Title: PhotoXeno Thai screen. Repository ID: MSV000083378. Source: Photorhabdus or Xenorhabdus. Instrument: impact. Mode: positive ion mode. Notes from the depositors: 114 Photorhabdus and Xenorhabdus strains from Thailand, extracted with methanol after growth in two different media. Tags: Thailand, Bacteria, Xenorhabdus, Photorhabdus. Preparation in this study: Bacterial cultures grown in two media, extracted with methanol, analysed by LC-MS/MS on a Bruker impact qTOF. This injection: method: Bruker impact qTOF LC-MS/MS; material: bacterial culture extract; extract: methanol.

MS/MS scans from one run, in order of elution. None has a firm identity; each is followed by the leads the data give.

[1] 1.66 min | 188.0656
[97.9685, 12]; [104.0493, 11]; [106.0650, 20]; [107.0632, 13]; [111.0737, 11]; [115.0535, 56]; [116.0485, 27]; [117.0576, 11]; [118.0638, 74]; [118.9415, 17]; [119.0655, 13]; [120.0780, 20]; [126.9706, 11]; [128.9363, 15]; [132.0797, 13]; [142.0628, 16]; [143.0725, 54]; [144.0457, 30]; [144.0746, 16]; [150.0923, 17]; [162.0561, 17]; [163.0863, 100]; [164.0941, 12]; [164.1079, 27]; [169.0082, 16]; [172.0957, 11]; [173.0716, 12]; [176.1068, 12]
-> Ion formula probably C9H11NNaO2+. Another ion of the same compound would help confirm this. Much of the strong signal is not assigned to this ion.

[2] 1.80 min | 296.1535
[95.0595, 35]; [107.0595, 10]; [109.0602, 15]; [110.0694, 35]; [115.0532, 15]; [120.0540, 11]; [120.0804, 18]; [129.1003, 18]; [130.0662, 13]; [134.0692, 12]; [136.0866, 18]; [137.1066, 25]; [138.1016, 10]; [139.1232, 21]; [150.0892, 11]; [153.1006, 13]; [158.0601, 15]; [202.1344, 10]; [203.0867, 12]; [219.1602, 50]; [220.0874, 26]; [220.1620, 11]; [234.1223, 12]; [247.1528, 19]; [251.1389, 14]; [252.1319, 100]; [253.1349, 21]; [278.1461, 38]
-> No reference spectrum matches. Formula: undetermined. Fragments with one fitting formula: 139.1232 C8H15N2+.

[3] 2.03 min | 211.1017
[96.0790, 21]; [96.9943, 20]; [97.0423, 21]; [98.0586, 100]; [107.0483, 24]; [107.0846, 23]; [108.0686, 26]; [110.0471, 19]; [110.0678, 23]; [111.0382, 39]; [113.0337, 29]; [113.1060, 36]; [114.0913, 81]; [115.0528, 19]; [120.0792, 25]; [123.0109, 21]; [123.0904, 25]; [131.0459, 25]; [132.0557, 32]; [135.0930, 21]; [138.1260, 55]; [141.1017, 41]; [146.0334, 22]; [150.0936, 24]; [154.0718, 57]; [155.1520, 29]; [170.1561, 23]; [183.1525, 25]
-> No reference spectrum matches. Formula: undetermined. Fragments with one fitting formula: 113.1060 C6H13N2+.

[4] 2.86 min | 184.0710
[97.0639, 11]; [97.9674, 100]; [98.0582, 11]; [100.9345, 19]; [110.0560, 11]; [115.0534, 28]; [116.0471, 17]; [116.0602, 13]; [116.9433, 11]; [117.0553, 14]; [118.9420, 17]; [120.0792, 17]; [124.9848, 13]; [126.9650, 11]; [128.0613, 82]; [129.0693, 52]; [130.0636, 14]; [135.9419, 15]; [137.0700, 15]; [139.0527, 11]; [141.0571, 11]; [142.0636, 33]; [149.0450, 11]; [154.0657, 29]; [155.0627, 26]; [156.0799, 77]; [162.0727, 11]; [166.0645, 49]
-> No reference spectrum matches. Formula: undetermined.

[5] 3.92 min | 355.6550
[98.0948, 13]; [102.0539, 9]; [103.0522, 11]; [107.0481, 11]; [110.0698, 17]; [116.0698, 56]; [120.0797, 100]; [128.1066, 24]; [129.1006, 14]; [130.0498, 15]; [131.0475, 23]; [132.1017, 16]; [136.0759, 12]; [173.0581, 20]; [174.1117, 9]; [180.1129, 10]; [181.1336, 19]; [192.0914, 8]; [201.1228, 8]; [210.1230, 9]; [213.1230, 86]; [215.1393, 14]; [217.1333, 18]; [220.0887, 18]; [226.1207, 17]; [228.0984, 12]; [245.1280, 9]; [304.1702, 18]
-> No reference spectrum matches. Formula: undetermined. Fragments with one fitting formula: 116.0698 C5H10NO2+, 102.0539 C4H8NO2+, 98.0948 C6H12N+.

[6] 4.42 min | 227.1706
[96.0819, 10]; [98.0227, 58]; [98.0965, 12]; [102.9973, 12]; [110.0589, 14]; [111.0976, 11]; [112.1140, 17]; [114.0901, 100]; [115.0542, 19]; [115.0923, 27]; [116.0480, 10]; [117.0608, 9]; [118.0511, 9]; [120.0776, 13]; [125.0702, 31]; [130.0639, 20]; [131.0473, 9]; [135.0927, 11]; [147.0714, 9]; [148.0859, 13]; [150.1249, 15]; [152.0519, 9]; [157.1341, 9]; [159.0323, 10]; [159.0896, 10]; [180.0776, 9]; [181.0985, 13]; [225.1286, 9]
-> Possibly a dimer of the ion at 114.0901. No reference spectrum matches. Formula: undetermined.

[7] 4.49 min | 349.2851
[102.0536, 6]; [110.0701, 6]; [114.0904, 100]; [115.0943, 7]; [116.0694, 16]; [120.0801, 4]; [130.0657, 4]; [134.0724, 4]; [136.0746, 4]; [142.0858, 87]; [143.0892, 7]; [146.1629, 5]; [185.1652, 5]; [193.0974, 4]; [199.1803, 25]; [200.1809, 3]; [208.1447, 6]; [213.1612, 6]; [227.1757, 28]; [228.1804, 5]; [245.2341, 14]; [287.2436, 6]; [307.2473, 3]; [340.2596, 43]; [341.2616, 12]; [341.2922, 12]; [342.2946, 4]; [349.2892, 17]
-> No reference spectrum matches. Formula: undetermined. Fragments with one fitting formula: 116.0694 C5H10NO2+, 102.0536 C4H8NO2+.

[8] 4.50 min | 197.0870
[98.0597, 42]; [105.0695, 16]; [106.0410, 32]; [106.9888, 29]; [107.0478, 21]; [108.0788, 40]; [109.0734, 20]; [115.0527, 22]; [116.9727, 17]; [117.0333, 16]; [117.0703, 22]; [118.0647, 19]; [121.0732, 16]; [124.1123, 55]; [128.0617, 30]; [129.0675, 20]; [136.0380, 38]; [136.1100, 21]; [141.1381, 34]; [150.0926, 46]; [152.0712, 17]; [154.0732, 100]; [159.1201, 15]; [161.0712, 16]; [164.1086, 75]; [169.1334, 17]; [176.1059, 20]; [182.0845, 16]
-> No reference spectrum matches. Formula: undetermined. Fragments with one fitting formula: 124.1123 C8H14N+.

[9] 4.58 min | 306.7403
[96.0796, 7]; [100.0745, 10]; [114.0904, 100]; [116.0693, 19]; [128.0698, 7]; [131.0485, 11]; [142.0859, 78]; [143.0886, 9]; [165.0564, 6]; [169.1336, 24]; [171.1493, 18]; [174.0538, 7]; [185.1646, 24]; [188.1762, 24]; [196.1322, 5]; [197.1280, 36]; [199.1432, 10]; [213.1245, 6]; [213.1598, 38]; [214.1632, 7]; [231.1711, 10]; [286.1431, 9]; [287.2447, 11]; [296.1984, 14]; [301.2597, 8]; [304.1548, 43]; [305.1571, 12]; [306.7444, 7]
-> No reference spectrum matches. Formula: undetermined.

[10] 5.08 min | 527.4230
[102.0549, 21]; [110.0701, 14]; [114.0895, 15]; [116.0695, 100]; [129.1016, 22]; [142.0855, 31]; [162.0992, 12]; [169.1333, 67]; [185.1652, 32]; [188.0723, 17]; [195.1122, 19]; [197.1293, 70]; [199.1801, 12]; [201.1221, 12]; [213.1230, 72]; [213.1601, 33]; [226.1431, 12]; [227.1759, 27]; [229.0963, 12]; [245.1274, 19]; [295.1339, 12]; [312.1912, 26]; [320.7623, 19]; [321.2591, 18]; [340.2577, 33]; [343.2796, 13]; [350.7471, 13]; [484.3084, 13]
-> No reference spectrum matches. Formula: undetermined. Fragments with one fitting formula: 116.0695 C5H10NO2+, 102.0549 C4H8NO2+.

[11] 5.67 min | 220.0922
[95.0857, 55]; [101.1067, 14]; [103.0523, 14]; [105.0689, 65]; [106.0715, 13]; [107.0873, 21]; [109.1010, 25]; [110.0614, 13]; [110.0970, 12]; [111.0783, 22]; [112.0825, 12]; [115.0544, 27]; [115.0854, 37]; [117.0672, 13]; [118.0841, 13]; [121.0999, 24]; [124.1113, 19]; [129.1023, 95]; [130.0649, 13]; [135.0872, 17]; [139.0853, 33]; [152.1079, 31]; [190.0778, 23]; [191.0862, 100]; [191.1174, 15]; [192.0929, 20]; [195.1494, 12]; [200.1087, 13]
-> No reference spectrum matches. Formula: undetermined. Fragments with one fitting formula: 118.0841 C5H12NO2+, 115.0854 C5H11N2O+, 95.0857 C7H11+.

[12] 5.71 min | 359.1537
[95.0840, 5]; [97.1000, 6] = C7H13+; [98.0950, 8] = C6H12N+; [100.1107, 100] = C6H14N+; [101.1127, 9]; [114.0907, 53] = C6H12NO+; [115.0874, 12] = C5H11N2O+; [120.0802, 3]; [121.1001, 3]; [128.1060, 33] = C7H14NO+; [129.1016, 36]; [130.0854, 3]; [142.0862, 16] = C7H12NO2+; [154.1581, 19] = C10H20N+; [155.1616, 3]; [156.1017, 13] = C8H14NO2+; [197.1647, 3]; [198.0659, 3]; [199.1797, 7]; [208.1445, 4]; [226.1572, 4]; [240.1720, 3]; [241.1904, 4]; [243.1710, 16]; [244.2137, 7]; [257.1969, 11]; [354.2806, 3]; [357.2966, 17]
-> Ion formula probably C17H24N2NaO5+. Likely class: Carboxylic acids and derivatives. Another ion of the same compound would help confirm this. Confidence 0.72.

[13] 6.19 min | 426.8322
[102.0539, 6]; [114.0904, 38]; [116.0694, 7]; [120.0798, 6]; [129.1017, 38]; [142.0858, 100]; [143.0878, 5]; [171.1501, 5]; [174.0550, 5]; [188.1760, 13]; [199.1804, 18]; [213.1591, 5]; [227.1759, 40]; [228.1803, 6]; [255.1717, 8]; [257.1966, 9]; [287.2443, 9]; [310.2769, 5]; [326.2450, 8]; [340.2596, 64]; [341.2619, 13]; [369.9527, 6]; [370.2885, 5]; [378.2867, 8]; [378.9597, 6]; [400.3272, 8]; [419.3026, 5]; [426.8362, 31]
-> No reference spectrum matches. Formula: undetermined. Fragments with one fitting formula: 116.0694 C5H10NO2+, 102.0539 C4H8NO2+.

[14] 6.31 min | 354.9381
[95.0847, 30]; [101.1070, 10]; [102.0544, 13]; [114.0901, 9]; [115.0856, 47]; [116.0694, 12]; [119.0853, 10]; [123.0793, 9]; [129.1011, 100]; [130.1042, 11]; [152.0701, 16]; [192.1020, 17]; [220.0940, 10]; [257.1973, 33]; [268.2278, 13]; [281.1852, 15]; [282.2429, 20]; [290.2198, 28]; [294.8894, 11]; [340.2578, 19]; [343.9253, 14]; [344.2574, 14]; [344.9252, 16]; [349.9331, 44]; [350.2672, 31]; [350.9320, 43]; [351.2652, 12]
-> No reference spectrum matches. Formula: undetermined. Fragments with one fitting formula: 116.0694 C5H10NO2+, 115.0856 C5H11N2O+, 102.0544 C4H8NO2+, 101.1070 C5H13N2+.

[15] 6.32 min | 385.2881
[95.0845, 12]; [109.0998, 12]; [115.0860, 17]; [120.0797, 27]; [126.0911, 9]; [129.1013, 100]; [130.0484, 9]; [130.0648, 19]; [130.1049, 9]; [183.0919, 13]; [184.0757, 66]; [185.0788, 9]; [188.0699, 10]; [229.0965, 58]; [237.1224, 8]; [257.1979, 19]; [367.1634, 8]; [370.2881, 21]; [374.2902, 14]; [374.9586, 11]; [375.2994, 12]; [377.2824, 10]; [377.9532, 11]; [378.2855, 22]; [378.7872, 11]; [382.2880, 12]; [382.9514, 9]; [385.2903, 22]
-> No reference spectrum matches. Formula: undetermined. Fragments with one fitting formula: 115.0860 C5H11N2O+.
